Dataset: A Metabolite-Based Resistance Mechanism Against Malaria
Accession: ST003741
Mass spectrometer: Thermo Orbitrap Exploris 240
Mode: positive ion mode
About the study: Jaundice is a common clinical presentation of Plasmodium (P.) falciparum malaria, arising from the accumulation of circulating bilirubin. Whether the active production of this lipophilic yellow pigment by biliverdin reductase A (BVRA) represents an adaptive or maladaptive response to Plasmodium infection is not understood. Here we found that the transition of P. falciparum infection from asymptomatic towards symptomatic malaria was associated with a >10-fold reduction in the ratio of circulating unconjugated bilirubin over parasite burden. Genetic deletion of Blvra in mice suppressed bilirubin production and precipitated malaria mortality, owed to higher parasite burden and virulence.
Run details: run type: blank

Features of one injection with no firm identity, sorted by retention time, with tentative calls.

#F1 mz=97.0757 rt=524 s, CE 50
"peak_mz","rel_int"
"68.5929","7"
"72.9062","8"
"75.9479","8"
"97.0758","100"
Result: The ion is C5H9N2+. A better scan would help confirm this.

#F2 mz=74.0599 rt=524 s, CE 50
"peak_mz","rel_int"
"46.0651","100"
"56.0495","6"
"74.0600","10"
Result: [M+H]+ of C3H7NO; best candidate, uncertain: Dimethylformamide, CN(C)C=O. The spectrum may be mixed.
Candidates for C3H7NO [M+H]+, with the chance of each: Dimethylformamide, CN(C)C=O (0.53) | N-Methylacetamide, CNC(C)=O (0.13) | Aminoacetone, CC(=O)CN (0.04) | Propanamide, CCC(N)=O (0.03) | not listed (0.27)
Assigned peaks: m/z 46.0651 C2H8N+ loss of CO | m/z 56.0495 C3H6N+ loss of H2O | m/z 74.0600 C3H8NO+ (precursor)

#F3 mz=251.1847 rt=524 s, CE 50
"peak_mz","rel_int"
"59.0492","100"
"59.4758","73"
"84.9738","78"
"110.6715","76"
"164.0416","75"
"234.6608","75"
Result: Tentative composition C12H27O5+. A better scan would help confirm this. Much of the strong signal is not assigned to this ion.

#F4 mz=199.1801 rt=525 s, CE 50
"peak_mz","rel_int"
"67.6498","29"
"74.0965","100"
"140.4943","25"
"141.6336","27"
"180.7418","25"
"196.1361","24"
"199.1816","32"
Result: The ion is C11H23N2O+. A better scan would help confirm this.

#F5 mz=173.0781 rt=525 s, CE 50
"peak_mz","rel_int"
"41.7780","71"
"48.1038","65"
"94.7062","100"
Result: The ion is C6H14NaO4+. This ion alone may not settle the call. Much of the strong signal is not assigned to this ion.

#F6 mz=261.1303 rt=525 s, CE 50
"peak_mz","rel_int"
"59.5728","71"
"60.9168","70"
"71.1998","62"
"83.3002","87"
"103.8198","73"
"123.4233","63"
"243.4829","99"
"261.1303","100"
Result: The ion is C10H22NaO6+. This ion alone may not settle the call. Much of the strong signal is not assigned to this ion.

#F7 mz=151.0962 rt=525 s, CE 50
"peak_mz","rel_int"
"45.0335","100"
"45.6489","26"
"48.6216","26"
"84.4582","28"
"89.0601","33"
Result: C6H15O4+; most likely C6H14O4 as [M+H]+. No structure assigned. Likely class: Organooxygen compounds.
Candidates for C6H14O4 [M+H]+, with the chance of each: Triethylene glycol, OCCOCCOCCO (0.38) | 1-[1-(1-hydroxyethoxy)ethoxy]ethanol, CC(O)OC(C)OC(C)O (0.05) | not listed (0.57)
Assigned peaks: m/z 45.0335 C2H5O+ | m/z 89.0601 C4H9O2+ loss of C2H6O2

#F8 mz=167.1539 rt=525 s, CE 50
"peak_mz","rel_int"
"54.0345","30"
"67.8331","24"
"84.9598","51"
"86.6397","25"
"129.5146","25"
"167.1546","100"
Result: The ion is C10H19N2+. A better scan would help confirm this. The spectrum may be mixed.

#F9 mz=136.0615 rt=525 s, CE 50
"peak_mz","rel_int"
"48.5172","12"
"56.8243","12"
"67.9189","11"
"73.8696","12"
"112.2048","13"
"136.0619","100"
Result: Tentative composition C5H6N5+. A better scan would help confirm this.

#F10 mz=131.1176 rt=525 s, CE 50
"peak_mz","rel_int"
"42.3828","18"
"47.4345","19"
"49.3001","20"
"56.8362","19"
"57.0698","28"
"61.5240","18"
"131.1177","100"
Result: The ion is C6H15N2O+. A better scan would help confirm this. The spectrum may be mixed.

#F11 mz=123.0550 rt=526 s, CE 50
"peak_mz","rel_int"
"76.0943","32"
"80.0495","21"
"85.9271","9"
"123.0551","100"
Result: The ion is C6H7N2O+. A better scan would help confirm this.

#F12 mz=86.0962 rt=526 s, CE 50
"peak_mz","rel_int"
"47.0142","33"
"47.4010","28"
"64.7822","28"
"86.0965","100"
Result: The ion is C5H12N+. A better scan would help confirm this.

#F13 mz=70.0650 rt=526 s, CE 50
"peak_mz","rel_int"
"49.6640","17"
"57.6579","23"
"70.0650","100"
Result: The ion is C4H8N+. May be an in-source fragment.

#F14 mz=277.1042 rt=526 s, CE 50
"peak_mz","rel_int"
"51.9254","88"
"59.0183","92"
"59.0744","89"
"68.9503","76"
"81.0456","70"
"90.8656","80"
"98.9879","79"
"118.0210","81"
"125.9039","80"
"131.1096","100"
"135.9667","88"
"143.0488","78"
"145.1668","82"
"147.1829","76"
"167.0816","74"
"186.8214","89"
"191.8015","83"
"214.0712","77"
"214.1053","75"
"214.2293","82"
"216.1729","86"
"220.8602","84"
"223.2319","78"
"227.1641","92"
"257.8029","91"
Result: The ion is C10H22KO6+. This ion alone may not settle the call. Much of the strong signal is not assigned to this ion.

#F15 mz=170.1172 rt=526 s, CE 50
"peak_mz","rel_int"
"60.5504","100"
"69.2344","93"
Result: Tentative composition C9H16NO2+. A better scan would help confirm this. Much of the strong signal is not assigned to this ion.

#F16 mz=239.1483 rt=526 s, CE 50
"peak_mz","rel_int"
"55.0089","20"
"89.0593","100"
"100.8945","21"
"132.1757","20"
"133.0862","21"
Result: C10H23O6+; most likely C10H22O6 as [M+H]+. No structure assigned.
Candidates for C10H22O6 [M+H]+, with the chance of each: pentaethylene glycol, OCCOCCOCCOCCOCCO (0.38) | not listed (0.62)
Assigned peaks: m/z 89.0593 C4H9O2+ | m/z 133.0862 C6H13O3+

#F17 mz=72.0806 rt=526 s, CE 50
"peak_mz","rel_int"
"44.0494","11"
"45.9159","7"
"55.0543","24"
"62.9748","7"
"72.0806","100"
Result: C4H10N+; most likely C4H9N as [M+H]+. No structure assigned.
Candidates for C4H9N [M+H]+, with the chance of each: Pyrrolidine, C1CCNC1 (0.13) | not listed (0.87)
Assigned peaks: m/z 44.0494 C2H6N+ loss of C2H4 | m/z 55.0543 C4H7+ loss of NH3 | m/z 72.0806 C4H10N+ (precursor)

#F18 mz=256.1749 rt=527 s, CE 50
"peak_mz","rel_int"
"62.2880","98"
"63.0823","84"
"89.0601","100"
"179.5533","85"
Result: The ion is C10H26NO6+. This ion alone may not settle the call. Much of the strong signal is not assigned to this ion.

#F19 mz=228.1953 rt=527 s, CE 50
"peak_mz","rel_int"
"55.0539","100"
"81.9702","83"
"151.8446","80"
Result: Tentative composition C13H26NO2+. The spectrum may be mixed.
